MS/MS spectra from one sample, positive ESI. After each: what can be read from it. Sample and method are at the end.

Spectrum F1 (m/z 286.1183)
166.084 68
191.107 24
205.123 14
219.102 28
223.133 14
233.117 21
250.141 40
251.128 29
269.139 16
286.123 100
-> Mass differences fit HCl to 250.141. No formula scored well. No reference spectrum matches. Eluted at 5.3 min.

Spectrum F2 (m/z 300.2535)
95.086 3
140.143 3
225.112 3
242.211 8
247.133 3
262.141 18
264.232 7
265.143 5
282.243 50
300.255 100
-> C17H34NO3+; most likely C17H33NO3 as [M+H]+. No structure assigned. Eluted at 6.2 min.
Peaks:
- m/z 95.086 C7H11+
- m/z 140.143 C9H18N+
- m/z 242.211 C14H28NO2+
- m/z 264.232 C17H30NO+
- m/z 282.243 C17H32NO2+
- m/z 300.255 C17H34NO3+ precursor
Chance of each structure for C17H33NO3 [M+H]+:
- CC1NC(CCCCCCCCCCC(=O)O)CCC1O: 0.13
- 3-(1-hydroxydodecyl)-N,N-dimethyloxirane-2-carboxamide, CCCCCCCCCCCC(O)C1OC1C(=O)N(C)C: 0.04
- 5-[diethyl-[(E)-2-hydroxyoct-6-enyl]azaniumyl]pentanoate, CC=CCCCC(O)C[N+](CC)(CC)CCCCC(=O)[O-]: 0.03
- other: 0.80

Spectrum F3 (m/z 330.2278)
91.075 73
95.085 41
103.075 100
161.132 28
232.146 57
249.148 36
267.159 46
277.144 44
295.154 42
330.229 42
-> Ion formula probably C17H32NO5+. Eluted at 5.7 min.
Peaks:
- m/z 91.075 C4H11O2+
- m/z 95.085 C7H11+
- m/z 103.075 C5H11O2+
- m/z 161.132 C12H17+
- m/z 232.146 C15H20O2+•
- m/z 249.148 C15H21O3+
- m/z 267.159 C15H23O4+
- m/z 330.229 C17H32NO5+ precursor

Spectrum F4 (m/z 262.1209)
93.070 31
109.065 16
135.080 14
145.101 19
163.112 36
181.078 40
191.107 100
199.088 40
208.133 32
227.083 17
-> Ion formula probably C12H21ClNO3+. Eluted at 5.3 min.
Peaks:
- m/z 93.070 C7H9+
- m/z 109.065 C7H9O+
- m/z 135.080 C9H11O+
- m/z 145.101 C11H13+
- m/z 163.112 C11H15O+
- m/z 181.078 C11H14Cl+
- m/z 199.088 C11H16ClO+
- m/z 208.133 C12H18NO2+
- m/z 227.083 C12H16ClO2+

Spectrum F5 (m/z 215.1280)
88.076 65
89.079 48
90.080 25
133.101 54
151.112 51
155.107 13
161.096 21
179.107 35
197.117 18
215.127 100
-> The ion is C11H19O4+. Eluted at 5.5 min.
Peaks:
- m/z 133.101 C10H13+
- m/z 151.112 C10H15O+
- m/z 155.107 C9H15O2+
- m/z 161.096 C11H13O+
- m/z 179.107 C11H15O2+
- m/z 197.117 C11H17O3+
- m/z 215.127 C11H19O4+ precursor

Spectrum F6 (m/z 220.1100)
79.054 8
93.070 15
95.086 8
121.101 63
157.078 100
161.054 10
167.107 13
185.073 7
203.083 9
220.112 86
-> By mass alone: 95.086 C7H11+, 93.070 C7H9+, 79.054 C6H7+. No formula scored well. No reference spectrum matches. Eluted at 5.6 min.

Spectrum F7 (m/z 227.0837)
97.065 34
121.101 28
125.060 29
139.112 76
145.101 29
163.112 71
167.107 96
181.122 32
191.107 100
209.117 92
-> Ion formula probably C12H16ClO2+. This ion alone may not settle the call. Eluted at 5.4 min.
Peaks:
- m/z 97.065 C6H9O+
- m/z 125.060 C7H9O2+
- m/z 139.112 C9H15O+
- m/z 145.101 C11H13+
- m/z 163.112 C11H15O+
- m/z 167.107 C10H15O2+
- m/z 191.107 C12H15O2+

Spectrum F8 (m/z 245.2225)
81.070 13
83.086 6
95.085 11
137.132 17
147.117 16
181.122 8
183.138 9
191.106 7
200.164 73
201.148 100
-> Mass differences fit C2H7N to 200.164. By mass alone: 137.132 C10H17+, 95.085 C7H11+, 83.086 C6H11+, 81.070 C6H9+. No formula scored well. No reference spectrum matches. Eluted at 5.9 min.

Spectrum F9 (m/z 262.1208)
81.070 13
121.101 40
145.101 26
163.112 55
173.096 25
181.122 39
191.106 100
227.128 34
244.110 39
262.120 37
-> Ion formula probably C12H21ClNO3+. Eluted at 6.1 min.
Peaks:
- m/z 81.070 C6H9+
- m/z 145.101 C11H13+
- m/z 163.112 C11H15O+
- m/z 181.122 C11H17O2+
- m/z 244.110 C12H19ClNO2+
- m/z 262.120 C12H21ClNO3+ precursor

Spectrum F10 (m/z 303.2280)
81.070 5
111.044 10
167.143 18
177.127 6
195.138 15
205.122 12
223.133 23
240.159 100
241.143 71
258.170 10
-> Mass differences fit C2H7N to 258.170. By mass alone: 167.143 C11H19O+, 111.044 C6H7O2+. Candidate ion formulas, none certain: C15H31N2O4+, score 0.15. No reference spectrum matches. Eluted at 5.5 min.

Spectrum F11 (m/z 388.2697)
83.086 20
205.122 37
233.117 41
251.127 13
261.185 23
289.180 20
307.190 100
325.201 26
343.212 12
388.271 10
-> Ion formula probably C20H38NO6+. Eluted at 5.7 min.
Peaks:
- m/z 83.086 C6H11+
- m/z 205.122 C13H17O2+
- m/z 261.185 C17H25O2+
- m/z 289.180 C18H25O3+
- m/z 307.190 C18H27O4+
- m/z 325.201 C18H29O5+
- m/z 343.212 C18H31O6+
- m/z 388.271 C20H38NO6+ precursor

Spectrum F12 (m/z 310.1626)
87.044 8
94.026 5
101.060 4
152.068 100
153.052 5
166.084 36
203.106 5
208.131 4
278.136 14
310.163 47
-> Ion formula probably C14H25NNaO5+. This ion alone may not settle the call. Eluted at 5.9 min.
Peaks:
- m/z 87.044 C4H7O2+
- m/z 94.026 C3H5NNaO+
- m/z 101.060 C5H9O2+
- m/z 152.068 C6H11NNaO2+
- m/z 153.052 C6H10NaO3+
- m/z 166.084 C7H13NNaO2+
- m/z 203.106 C13H15O2+
- m/z 278.136 C13H21NNaO4+
- m/z 310.163 C14H25NNaO5+ precursor

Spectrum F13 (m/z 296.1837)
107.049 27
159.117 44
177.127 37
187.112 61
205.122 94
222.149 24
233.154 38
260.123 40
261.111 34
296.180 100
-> By mass alone: 107.049 C7H7O+. No formula scored well. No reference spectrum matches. Eluted at 6.1 min.

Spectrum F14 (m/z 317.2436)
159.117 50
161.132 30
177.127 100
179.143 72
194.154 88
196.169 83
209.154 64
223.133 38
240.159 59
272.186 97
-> Mass differences fit C2H7N to 272.186. Candidate ion formulas, none certain: C16H33N2O4+, score 0.12. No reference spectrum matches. Eluted at 6.2 min.

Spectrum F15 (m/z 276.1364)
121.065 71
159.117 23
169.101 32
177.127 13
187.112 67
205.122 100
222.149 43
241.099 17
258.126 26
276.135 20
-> Mass differences fit H2O to 258.126, H2O + NH3 to 241.099. Candidate ion formulas, none certain: C12H23NO4P+, score 0.80. Top candidate: [M+H]+ of C12H22NO4P. Under C12H23NO4P+: assigned ions: 258.126 C12H21NO3P+, 241.099 C12H18O3P+, 177.127 C12H17O+, 121.065 C8H9O+. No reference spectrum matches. Eluted at 6.1 min.

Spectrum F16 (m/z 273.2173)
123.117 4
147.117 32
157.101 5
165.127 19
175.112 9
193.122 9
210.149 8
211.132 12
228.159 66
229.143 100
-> Mass differences fit C2H7N to 228.159. By mass alone: 165.127 C11H17O+. No formula scored well. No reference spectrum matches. Eluted at 5.6 min.

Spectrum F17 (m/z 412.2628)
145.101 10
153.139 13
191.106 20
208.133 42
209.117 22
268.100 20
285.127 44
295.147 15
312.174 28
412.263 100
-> Candidate ion formulas, none certain: C21H38N3O3S+, score 0.57. Top candidate: [M+H]+ of C21H37N3O3S. Under C21H38N3O3S+: assigned ions: 312.174 C15H26N3O2S+, 295.147 C15H23N2O2S+, 285.127 C13H21N2O3S+, 268.100 C13H18NO3S+, 209.117 C12H17O3+, 208.133 C12H18NO2+, 191.106 C12H15O2+, 153.139 C9H17N2+, 145.101 C11H13+. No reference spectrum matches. Eluted at 6.0 min.

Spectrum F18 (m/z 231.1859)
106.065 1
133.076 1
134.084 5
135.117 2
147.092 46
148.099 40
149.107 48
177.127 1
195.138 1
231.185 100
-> C15H23N2+; most likely C15H22N2 as [M+H]+. No structure assigned. Eluted at 6.0 min.
Peaks:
- m/z 134.084 C8H10N2+•
- m/z 147.092 C9H11N2+
- m/z 148.099 C9H12N2+•
- m/z 149.107 C9H13N2+
- m/z 231.185 C15H23N2+ precursor

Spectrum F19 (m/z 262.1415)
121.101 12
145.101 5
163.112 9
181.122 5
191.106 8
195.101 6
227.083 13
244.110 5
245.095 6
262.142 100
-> The ion is C13H21NNaO3+. This ion alone may not settle the call. Eluted at 6.2 min.
Peaks:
- m/z 145.101 C11H13+
- m/z 163.112 C11H15O+
- m/z 181.122 C11H17O2+
- m/z 191.106 C12H15O2+
- m/z 195.101 C11H15O3+
- m/z 262.142 C13H21NNaO3+ precursor

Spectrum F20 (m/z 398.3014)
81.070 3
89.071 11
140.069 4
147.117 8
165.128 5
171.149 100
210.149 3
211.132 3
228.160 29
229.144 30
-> Ion formula probably C21H40N3O4+. Eluted at 5.6 min.
Peaks:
- m/z 89.071 C3H9N2O+
- m/z 147.117 C11H15+
- m/z 165.128 C11H17O+
- m/z 171.149 C9H19N2O+
- m/z 228.160 C12H22NO3+
- m/z 229.144 C12H21O4+

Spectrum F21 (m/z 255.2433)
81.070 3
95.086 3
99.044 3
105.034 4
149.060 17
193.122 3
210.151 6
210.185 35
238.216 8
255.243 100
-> C15H31N2O+; most likely C15H30N2O as [M+H]+. No structure assigned. Eluted at 6.1 min.
Peaks:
- m/z 81.070 C6H9+
- m/z 95.086 C7H11+
- m/z 210.185 C13H24NO+
- m/z 238.216 C15H28NO+
- m/z 255.243 C15H31N2O+ precursor

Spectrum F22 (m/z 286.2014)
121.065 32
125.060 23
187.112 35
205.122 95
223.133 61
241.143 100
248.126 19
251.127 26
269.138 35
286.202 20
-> C15H28NO4+; most likely C15H24O4 as [M+NH4]+. No structure assigned. Eluted at 5.6 min.
Peaks:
- m/z 121.065 C8H9O+
- m/z 125.060 C7H9O2+
- m/z 187.112 C13H15O+
- m/z 205.122 C13H17O2+
- m/z 223.133 C13H19O3+
- m/z 241.143 C13H21O4+
- m/z 286.202 C15H28NO4+ precursor

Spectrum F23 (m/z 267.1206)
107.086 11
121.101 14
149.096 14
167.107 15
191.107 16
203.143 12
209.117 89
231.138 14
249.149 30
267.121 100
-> C12H20NaO5+; most likely C12H20O5 as [M+Na]+. No structure assigned. Eluted at 5.3 min.
Peaks:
- m/z 107.086 C8H11+
- m/z 149.096 C10H13O+
- m/z 167.107 C10H15O2+
- m/z 191.107 C12H15O2+
- m/z 209.117 C12H17O3+
- m/z 267.121 C12H20NaO5+ precursor

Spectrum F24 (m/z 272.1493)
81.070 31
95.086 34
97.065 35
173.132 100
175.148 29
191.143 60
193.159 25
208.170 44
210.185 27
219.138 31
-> The ion is C13H22NO5+. A better scan would help confirm this. Eluted at 5.5 min.
Peaks:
- m/z 81.070 C6H9+
- m/z 95.086 C7H11+
- m/z 97.065 C6H9O+

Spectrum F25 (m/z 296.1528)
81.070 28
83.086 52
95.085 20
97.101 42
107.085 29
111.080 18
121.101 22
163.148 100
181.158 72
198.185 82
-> By mass alone: 163.148 C12H19+, 111.080 C7H11O+, 107.085 C8H11+, 97.101 C7H13+, 95.085 C7H11+, 83.086 C6H11+, 81.070 C6H9+. Candidate ion formulas, none certain: C12H26NO5S+, score 0.35. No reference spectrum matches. Eluted at 5.7 min.

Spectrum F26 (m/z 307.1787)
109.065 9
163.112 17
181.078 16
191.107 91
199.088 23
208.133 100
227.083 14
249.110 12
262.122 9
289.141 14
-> By mass alone: 163.112 C11H15O+, 109.065 C7H9O+. No formula scored well. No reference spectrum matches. Eluted at 5.3 min.

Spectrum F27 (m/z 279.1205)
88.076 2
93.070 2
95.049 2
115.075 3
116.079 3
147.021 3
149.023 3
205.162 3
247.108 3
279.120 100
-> Ion formula probably C13H20NaO5+. This ion alone may not settle the call. Eluted at 5.6 min.
Peaks:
- m/z 93.070 C7H9+
- m/z 95.049 C6H7O+
- m/z 115.075 C6H11O2+
- m/z 149.023 C8H5O3+
- m/z 279.120 C13H20NaO5+ precursor

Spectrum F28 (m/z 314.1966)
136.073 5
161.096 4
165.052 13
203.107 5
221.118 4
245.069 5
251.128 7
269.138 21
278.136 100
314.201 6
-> Ion formula probably C16H28NO5+. This spectrum alone may not be enough to confirm it. Much of the strong signal is not assigned to this ion. Eluted at 5.4 min.

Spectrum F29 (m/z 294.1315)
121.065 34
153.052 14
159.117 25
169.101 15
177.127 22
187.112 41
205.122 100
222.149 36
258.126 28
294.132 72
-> Ion formula probably C13H21NNaO5+. This ion alone may not settle the call. Eluted at 5.3 min.
Peaks:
- m/z 121.065 C8H9O+
- m/z 153.052 C6H10NaO3+
- m/z 159.117 C12H15+
- m/z 177.127 C12H17O+
- m/z 205.122 C13H17O2+
- m/z 294.132 C13H21NNaO5+ precursor

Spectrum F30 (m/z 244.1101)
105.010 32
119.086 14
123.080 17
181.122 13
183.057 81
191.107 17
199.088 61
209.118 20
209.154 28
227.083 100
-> Ion formula probably C12H19ClNO2+. Eluted at 5.4 min.
Peaks:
- m/z 105.010 C4H6ClO+
- m/z 119.086 C9H11+
- m/z 123.080 C8H11O+
- m/z 181.122 C11H17O2+
- m/z 183.057 C10H12ClO+
- m/z 199.088 C11H16ClO+
- m/z 227.083 C12H16ClO2+

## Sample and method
Source given for the study: environmental samples
MS platform: Q Exactive
Preparation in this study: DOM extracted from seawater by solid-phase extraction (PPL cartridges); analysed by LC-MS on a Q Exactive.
Method: Q Exactive LC-MS
Material: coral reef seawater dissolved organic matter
Setting: coral reef
Extract: solid-phase extraction (PPL)
Project: DOM - Curacao Coral Reef
